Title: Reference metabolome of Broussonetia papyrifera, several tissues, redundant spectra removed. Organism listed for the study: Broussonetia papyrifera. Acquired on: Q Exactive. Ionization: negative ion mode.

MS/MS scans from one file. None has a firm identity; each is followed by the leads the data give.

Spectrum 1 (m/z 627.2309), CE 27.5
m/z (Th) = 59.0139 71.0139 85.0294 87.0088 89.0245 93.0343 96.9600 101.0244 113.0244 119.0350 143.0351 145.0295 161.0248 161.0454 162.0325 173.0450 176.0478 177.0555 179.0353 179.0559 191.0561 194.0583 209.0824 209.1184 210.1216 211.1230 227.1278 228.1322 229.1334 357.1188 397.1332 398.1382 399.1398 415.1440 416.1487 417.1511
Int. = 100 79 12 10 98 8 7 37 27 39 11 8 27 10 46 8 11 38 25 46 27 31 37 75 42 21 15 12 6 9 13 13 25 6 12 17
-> Fragments with one fitting formula: 113.0244 C5H5O3-, 101.0244 C4H5O3-, 89.0245 C3H5O3-, 87.0088 C3H3O3-, 85.0294 C4H5O2-, 71.0139 C3H3O2-, 59.0139 C2H3O2-. Possible markers: 113.0244 (hexuronic acid or hexose fragment), 89.0245 (lactate).

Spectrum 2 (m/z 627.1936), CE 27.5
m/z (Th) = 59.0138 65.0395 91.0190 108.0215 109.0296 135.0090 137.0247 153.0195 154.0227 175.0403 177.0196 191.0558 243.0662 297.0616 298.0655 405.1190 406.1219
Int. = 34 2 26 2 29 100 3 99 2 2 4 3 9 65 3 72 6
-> [M+CH3COO]- of C26H32O14; a weak lead is O=C(OCc1ccccc1)c1c(OC2OC(CO)C(O)C(O)C2O)cccc1OC1OC(CO)C(O)C(O)C1O or something close to it. Class: Organooxygen compounds. (p = 0.52).
Structure candidates for C26H32O14 [M+CH3COO]-, most likely first: 38% O=C(OCc1ccccc1)c1c(OC2OC(CO)C(O)C(O)C2O)cccc1OC1OC(CO)C(O)C(O)C1O; 62% none of these
Fragment ions: 59.0138 C2H3O2-; 109.0296 C6H5O2-; 153.0195 C7H5O4-; 177.0196 C9H5O4-; 243.0662 C14H11O4-; 297.0616 C13H13O8-

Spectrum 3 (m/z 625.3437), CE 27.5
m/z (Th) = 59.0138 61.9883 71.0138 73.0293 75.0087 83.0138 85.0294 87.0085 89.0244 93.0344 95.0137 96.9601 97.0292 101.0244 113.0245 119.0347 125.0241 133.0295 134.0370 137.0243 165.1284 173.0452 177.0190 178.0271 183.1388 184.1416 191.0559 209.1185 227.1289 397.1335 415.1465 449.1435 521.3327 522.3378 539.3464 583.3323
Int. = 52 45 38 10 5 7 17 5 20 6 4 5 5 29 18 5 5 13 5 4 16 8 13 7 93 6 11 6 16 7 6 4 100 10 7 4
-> Fragments with one fitting formula: 113.0245 C5H5O3-, 101.0244 C4H5O3-, 93.0344 C6H5O-, 89.0244 C3H5O3-, 85.0294 C4H5O2-, 83.0138 C4H3O2-, 73.0293 C3H5O2-, 71.0138 C3H3O2-, 59.0138 C2H3O2-. Possible markers: 113.0245 (hexuronic acid or hexose fragment), 89.0244 (lactate).

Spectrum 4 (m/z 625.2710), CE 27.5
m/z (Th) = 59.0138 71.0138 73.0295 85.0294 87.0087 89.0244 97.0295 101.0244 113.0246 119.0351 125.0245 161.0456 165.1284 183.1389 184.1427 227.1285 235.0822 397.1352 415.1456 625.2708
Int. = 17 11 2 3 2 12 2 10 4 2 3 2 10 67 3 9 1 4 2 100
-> Best ion formula, uncertain: C27H45O16-.
Fragment ions: 59.0138 C2H3O2-; 71.0138 C3H3O2-; 85.0294 C4H5O2-; 89.0244 C3H5O3-; 101.0244 C4H5O3-; 113.0246 C5H5O3-; 165.1284 C11H17O-; 183.1389 C11H19O2-; 397.1352 C15H25O12-; 625.2708 precursor

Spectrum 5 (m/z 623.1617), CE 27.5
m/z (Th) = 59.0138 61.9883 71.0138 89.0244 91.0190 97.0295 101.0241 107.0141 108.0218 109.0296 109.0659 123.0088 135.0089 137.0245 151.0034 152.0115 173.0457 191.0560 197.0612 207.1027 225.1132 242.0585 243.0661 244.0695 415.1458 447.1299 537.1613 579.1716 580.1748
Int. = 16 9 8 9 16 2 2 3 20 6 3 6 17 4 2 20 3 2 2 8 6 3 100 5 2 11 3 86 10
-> Precursor loses C6H8O6 to 447.1299. Fragments with one fitting formula: 109.0296 C6H5O2-, 89.0244 C3H5O3-, 71.0138 C3H3O2-, 59.0138 C2H3O2-.

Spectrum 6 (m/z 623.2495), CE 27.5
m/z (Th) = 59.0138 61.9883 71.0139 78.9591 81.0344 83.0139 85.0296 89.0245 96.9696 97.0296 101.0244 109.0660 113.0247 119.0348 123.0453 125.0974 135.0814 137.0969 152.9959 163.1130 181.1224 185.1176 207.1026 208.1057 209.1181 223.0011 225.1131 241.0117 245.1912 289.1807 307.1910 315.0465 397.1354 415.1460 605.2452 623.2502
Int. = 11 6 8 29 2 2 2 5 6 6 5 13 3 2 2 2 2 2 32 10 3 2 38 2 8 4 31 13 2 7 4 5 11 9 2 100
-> Fragments with one fitting formula: 163.1130 C11H15O-, 125.0974 C8H13O-, 113.0247 C5H5O3-, 109.0660 C7H9O-, 101.0244 C4H5O3-, 97.0296 C5H5O2-, 89.0245 C3H5O3-, 85.0296 C4H5O2-, 71.0139 C3H3O2-, 59.0138 C2H3O2-.

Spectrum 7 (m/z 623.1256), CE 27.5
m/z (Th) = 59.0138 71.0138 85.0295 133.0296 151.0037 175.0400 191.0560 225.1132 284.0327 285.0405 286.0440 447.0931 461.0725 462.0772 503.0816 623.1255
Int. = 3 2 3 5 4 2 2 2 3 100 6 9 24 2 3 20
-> [M-H]- of C27H28O17; a weak lead is Luteolin 7-glucuronide-3'-glucoside, O=C(O)C1OC(Oc2cc(O)c3c(=O)cc(-c4ccc(O)c(OC5OC(CO)C(O)C(O)C5O)c4)oc3c2)C(O)C(O)C1O or something close to it. Class: Flavonoids. (p = 0.53).
Structure candidates for C27H28O17 [M-H]-, most likely first: 30% Luteolin 4'-glucoside 7-galacturonide, O=C(O)C1OC(Oc2cc(O)c3c(=O)cc(-c4ccc(OC5OC(CO)C(O)C(O)C5O)c(O)c4)oc3c2)C(O)C(O)C1O; 14% O=C(O)C1OC(Oc2cc(-c3cc(=O)c4c(O)cc(OC5OC(CO)C(O)C(O)C5O)cc4o3)ccc2O)C(O)C(O)C1O; 9% Luteolin 7-glucuronide-3'-glucoside, O=C(O)C1OC(Oc2cc(O)c3c(=O)cc(-c4ccc(O)c(OC5OC(CO)C(O)C(O)C5O)c4)oc3c2)C(O)C(O)C1O; 47% none of these
Fragment ions: 133.0296 C8H5O2-; 285.0405 C15H9O6-; 461.0725 C21H17O12- (C6H10O5 lost); 623.1255 precursor

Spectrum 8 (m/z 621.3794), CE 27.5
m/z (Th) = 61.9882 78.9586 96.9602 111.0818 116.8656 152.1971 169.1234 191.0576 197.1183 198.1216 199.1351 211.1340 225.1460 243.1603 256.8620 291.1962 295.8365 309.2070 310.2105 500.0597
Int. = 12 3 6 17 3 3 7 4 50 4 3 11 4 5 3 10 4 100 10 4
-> Fragments with one fitting formula: 169.1234 C10H17O2-, 111.0818 C7H11O-.

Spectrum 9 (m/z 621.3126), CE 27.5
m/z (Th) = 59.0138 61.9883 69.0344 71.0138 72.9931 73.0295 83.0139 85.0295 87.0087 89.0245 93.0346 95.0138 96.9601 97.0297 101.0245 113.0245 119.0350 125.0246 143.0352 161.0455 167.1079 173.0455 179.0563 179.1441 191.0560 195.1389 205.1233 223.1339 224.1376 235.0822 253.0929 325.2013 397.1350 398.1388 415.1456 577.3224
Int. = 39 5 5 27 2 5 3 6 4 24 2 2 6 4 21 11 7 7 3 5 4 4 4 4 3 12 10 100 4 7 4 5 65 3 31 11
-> Best ion formula, uncertain: C29H49O14-. (p = 0.63).
Fragment ions: 59.0138 C2H3O2-; 69.0344 C4H5O-; 71.0138 C3H3O2-; 73.0295 C3H5O2-; 85.0295 C4H5O2-; 87.0087 C3H3O3-; 89.0245 C3H5O3-; 101.0245 C4H5O3-; 113.0245 C5H5O3-; 119.0350 C4H7O4-; 125.0246 C6H5O3-; 161.0455 C6H9O5-; 179.0563 C6H11O6-; 179.1441 C12H19O-; 195.1389 C12H19O2-; 205.1233 C13H17O2-; 223.1339 C13H19O3-; 235.0822 C9H15O7-; 253.0929 C9H17O8-

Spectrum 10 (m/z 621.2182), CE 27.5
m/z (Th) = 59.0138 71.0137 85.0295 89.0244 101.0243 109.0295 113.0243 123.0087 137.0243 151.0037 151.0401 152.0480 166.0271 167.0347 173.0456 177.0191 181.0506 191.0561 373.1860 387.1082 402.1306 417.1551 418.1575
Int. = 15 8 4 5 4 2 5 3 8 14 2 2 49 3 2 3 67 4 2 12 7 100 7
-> Ion C30H37O14-, likely [M-H]- of C30H38O14; structure open. Class: Lignan glycosides. (p = 0.99).
Structure candidates for C30H38O14 [M-H]-, most likely first: 26% COc1cc(C2OCC3C(c4cc(OC)c(OC5OC(COC(C)=O)C(O)C(O)C5O)c(OC)c4)OCC23)cc(OC)c1O; 74% none of these
Fragment ions: 59.0138 C2H3O2-; 71.0137 C3H3O2-; 89.0244 C3H5O3-; 113.0243 C5H5O3-; 137.0243 C7H5O3-; 166.0271 C8H6O4-•; 181.0506 C9H9O4-

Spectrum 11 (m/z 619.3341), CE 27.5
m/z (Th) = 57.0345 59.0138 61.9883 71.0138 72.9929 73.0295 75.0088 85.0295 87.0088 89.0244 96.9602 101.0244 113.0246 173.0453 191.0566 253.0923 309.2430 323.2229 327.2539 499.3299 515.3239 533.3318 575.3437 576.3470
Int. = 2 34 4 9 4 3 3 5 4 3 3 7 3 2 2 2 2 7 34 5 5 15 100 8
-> Best ion formula, uncertain: C30H51O13-. (p = 0.81).
Fragment ions: 59.0138 C2H3O2-; 71.0138 C3H3O2-; 85.0295 C4H5O2-; 101.0244 C4H5O3-; 323.2229 C19H31O4-; 499.3299 C27H47O8- (C3H4O5 lost); 515.3239 C27H47O9- (C3H4O4 lost); 575.3437 C29H51O11- (CO2 lost)

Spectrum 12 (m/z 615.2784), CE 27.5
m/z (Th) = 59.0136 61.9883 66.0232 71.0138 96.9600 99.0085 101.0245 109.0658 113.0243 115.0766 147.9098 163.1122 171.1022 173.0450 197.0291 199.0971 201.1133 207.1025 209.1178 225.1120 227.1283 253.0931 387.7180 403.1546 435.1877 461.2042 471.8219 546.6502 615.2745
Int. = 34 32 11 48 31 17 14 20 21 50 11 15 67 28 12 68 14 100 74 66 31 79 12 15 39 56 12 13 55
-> Fragments with one fitting formula: 115.0766 C6H11O2-, 113.0243 C5H5O3-, 109.0658 C7H9O-, 101.0245 C4H5O3-, 71.0138 C3H3O2-, 59.0136 C2H3O2-. Possible markers: 113.0243 (hexuronic acid or hexose fragment).

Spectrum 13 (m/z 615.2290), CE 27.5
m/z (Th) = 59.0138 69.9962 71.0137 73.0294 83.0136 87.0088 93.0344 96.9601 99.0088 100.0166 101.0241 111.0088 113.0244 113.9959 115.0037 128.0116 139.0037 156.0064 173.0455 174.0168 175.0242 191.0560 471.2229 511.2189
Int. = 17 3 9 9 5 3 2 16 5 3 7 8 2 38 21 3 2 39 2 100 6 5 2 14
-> Best ion formula, uncertain: C28H39O15-. (p = 0.77).
Fragment ions: 59.0138 C2H3O2-; 71.0137 C3H3O2-; 73.0294 C3H5O2-; 83.0136 C4H3O2-; 99.0088 C4H3O3-; 101.0241 C4H5O3-; 111.0088 C5H3O3-; 113.9959 C4H2O4-•; 115.0037 C4H3O4-; 156.0064 C6H4O5-•; 174.0168 C6H6O6-•; 191.0560 C7H11O6-; 511.2189 C25H35O11- (C3H4O4 lost)

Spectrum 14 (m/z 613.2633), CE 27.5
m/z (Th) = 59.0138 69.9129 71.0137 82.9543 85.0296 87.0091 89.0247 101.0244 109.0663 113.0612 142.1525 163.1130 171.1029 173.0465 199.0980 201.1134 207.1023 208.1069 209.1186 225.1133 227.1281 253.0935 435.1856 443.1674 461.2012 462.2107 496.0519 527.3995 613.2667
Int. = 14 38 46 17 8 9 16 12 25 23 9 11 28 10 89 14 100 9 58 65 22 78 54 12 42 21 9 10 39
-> Fragments with one fitting formula: 173.0465 C7H9O5-, 171.1029 C9H15O3-, 163.1130 C11H15O-, 113.0612 C6H9O2-, 109.0663 C7H9O-, 101.0244 C4H5O3-, 89.0247 C3H5O3-, 87.0091 C3H3O3-, 85.0296 C4H5O2-, 71.0137 C3H3O2-, 59.0138 C2H3O2-. Possible markers: 89.0247 (lactate).

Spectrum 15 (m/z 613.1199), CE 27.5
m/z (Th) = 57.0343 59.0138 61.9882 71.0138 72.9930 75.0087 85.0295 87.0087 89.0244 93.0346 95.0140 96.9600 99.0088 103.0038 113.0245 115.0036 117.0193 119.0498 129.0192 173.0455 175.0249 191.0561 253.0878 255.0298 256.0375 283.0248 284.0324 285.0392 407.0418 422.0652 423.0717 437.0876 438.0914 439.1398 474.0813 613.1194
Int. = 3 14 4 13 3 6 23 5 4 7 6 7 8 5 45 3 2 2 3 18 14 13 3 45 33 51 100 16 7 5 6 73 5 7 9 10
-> Ion C29H25O15-, likely [M-H]- of C29H26O15; structure open. (p = 0.98).
Fragment ions: 59.0138 C2H3O2-; 71.0138 C3H3O2-; 75.0087 C2H3O3-; 85.0295 C4H5O2-; 87.0087 C3H3O3-; 93.0346 C6H5O-; 95.0140 C5H3O2-; 99.0088 C4H3O3-; 103.0038 C3H3O4-; 113.0245 C5H5O3-; 173.0455 C7H9O5-; 175.0249 C6H7O6-; 191.0561 C7H11O6-; 256.0375 C14H8O5-•; 407.0418 C21H11O9-; 613.1194 precursor

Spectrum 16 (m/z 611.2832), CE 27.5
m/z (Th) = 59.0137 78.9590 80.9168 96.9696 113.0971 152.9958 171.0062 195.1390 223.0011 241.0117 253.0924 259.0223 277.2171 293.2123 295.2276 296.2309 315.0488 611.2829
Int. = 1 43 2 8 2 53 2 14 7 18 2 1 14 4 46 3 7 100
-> Likely the lipid PI 18:1 (C27H49O13P, [M-H]-). (p = 0.72).
Fragment ions: 78.9590 O3P-; 96.9696 H2O4P-; 152.9958 C3H6O5P-; 195.1390 C12H19O2-; 223.0011 C6H8O7P-; 241.0117 C6H10O8P-; 293.2123 C18H29O3-; 315.0488 C9H16O10P-; 611.2829 precursor
